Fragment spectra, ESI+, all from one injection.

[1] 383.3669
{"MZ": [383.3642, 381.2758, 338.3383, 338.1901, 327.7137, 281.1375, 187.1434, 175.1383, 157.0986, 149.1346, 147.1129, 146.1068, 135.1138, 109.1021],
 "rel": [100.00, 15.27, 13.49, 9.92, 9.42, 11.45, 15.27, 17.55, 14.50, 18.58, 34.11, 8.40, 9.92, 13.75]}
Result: Tentative composition C28H47+. This scan alone may not settle the call. Some main peaks are unassigned, so the spectrum may be mixed. Retention time: 10.7 min.

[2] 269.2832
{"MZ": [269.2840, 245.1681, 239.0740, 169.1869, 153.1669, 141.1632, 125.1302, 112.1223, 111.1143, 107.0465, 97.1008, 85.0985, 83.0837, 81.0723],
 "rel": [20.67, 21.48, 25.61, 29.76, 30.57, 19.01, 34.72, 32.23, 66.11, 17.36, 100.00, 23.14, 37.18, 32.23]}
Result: Tentative composition C18H37O+. This scan alone may not settle the call. Some main peaks are unassigned, so the spectrum may be mixed. Retention time: 10.8 min.

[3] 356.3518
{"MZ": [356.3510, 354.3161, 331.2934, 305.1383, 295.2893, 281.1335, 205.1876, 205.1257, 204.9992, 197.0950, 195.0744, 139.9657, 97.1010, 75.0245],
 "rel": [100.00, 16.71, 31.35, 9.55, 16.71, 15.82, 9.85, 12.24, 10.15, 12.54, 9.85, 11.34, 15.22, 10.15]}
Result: Tentative composition C22H46NO2+. Retention time: 10.7 min.

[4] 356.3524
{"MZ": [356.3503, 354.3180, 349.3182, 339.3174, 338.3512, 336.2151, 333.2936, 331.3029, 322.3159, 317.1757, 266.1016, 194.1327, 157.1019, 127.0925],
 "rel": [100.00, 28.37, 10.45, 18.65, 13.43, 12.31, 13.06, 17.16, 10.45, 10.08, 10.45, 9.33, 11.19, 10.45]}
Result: Tentative composition C22H46NO2+. This scan alone may not settle the call. Some main peaks are unassigned, so the spectrum may be mixed. Retention time: 10.7 min.

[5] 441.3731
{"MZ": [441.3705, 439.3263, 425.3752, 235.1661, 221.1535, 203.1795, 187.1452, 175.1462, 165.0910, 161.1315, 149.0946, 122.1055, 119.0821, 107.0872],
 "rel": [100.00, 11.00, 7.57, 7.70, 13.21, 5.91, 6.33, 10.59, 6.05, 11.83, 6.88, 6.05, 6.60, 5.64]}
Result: Tentative composition C30H49O2+. This scan alone may not settle the call. Retention time: 10.8 min.

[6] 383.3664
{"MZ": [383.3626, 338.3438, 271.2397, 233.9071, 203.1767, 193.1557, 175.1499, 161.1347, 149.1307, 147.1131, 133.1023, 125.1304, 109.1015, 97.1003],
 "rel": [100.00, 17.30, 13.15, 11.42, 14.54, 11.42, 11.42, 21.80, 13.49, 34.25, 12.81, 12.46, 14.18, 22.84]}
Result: Neutral losses: CH3NO to 338.3438. Small ions: 97.1003 C7H13+. Retention time: 10.7 min.

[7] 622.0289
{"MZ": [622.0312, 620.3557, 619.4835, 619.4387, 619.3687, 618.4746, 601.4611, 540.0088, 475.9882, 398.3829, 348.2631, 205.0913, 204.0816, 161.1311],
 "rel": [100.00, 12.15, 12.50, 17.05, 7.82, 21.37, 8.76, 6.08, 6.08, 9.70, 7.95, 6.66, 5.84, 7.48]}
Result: Small ions: 161.1311 C12H17+. Retention time: 10.9 min.

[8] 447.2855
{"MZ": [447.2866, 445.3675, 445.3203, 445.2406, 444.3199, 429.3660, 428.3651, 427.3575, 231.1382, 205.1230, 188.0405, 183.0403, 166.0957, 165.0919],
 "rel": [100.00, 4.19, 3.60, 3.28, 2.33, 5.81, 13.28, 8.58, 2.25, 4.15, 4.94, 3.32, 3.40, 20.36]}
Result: Unassigned. Retention time: 10.9 min.

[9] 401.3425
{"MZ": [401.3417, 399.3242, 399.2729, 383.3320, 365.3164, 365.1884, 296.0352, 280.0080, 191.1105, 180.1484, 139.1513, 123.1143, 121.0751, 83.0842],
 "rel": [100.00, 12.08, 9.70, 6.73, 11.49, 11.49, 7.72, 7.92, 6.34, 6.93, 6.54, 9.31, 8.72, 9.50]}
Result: Tentative composition C27H45O2+. This scan alone may not settle the call. Retention time: 10.8 min.

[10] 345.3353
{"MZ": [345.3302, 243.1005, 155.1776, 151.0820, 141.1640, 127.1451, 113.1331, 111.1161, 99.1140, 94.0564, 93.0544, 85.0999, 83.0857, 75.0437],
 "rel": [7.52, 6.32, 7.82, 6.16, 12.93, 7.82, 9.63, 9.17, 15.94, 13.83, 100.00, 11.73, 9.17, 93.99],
 "assignment": ["", "", "", "", "C10H21+", "", "", "C8H15+", "", "", "C3H9O3+", "C6H13+", "C6H11+", "C3H7O2+"]}
Result: Likely the lipid MG O-18:0 (C21H44O3, [M+H]+). This scan alone may not settle the call. Retention time: 10.9 min.

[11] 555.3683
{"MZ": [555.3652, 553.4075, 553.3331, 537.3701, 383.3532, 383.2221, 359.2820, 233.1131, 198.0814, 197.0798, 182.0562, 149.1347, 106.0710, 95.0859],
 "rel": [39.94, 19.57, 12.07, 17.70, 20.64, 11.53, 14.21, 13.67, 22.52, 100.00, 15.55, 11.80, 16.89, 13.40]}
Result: No annotation. Retention time: 10.7 min.

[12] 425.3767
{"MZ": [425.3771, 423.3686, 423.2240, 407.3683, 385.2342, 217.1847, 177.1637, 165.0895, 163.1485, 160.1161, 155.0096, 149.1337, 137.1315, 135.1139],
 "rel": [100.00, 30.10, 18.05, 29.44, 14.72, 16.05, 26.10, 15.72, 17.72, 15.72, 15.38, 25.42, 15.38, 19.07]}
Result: Tentative composition C30H49O+. Retention time: 10.7 min.

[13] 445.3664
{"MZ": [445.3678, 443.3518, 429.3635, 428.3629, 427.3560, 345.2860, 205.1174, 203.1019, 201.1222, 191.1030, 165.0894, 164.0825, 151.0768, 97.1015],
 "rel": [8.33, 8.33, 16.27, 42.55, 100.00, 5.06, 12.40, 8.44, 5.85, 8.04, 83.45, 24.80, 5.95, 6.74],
 "assignment": ["C29H49O3+ precursor", "", "", "C29H48O2+•", "C29H47O2+ loss of H2O", "", "", "", "", "", "C10H13O2+", "C10H12O2+•", "", "C7H13+"]}
Result: Likely formula C29H48O3 ([M+H]+, ion C29H49O3+). Class: Prenol lipids. Retention time: 10.8 min.
Possible structures for C29H48O3 [M+H]+ (probability): Cc1c(C)c2c(c(C)c1O)CC(=O)C(C)(CCCC(C)CCCC(C)CCCC(C)C)O2 (4%); Cc1c(C)c2c(c(C)c1O)CCC(C)(CCCC(C)CCCC(C)CCCC(C)C=O)O2 (in silico) (3%); Cc1c(C)c2c(c(C)c1O)CCC(C)(CCCC(C)CCCC(C)CCCC1(C)CO1)O2 (in silico) (3%); something else (90%)

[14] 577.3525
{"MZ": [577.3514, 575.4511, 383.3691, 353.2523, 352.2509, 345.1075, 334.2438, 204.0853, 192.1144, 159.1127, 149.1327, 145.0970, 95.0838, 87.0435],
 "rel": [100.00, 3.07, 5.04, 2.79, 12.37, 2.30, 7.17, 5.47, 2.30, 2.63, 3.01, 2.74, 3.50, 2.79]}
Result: Small ions: 145.0970 C6H13N2O2+, 87.0435 C4H7O2+. Retention time: 10.7 min.

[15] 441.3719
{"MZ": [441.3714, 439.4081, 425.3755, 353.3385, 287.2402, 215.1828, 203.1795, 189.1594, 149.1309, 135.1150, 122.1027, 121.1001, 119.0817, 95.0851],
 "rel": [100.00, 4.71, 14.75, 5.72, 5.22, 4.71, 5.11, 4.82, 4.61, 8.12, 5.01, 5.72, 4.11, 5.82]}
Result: The ion is C30H49O2+. Retention time: 10.8 min.

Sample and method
Source: Mus musculus
Instrument: maXis
Sample metadata: material: feces; treatment: poly I:C, no Streptococcus
Study: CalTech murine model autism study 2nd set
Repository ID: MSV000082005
